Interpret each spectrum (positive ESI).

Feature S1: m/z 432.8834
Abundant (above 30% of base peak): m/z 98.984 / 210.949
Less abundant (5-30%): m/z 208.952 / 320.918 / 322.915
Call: Reads as inorganic or metal-containing ion. It comes off at 4874 s.

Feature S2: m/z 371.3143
Abundant (above 30% of base peak): m/z 195.035 / 111.044 [C6H7O2+] / 129.054 [C6H9O3+] / 101.059 [C5H9O2+] / 285.009
Less abundant (5-30%): m/z 116.968 / 104.992 / 355.069 / 147.064 [C6H11O4+] / 268.262
Call: Composition C22H43O4+; not identified further. Class: Fatty Acyls. It comes off at 4872 s.

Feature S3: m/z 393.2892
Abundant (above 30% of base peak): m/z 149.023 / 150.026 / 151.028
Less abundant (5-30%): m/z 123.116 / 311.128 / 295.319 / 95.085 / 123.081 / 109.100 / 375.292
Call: Fragments with one fitting formula: 123.116 C9H15+, 109.100 C8H13+, 95.085 C7H11+. It comes off at 4887 s.

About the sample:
Organism: Mus musculus
MS platform: LTQ Orbitrap Velos
Treatment: wild-type West Nile virus
Strain: C57BL/6J
Extract: MPLEx chloroform/methanol, lipid phase
Method: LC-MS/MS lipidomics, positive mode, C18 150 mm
Time: 6 days
Material: brain cortex
Project: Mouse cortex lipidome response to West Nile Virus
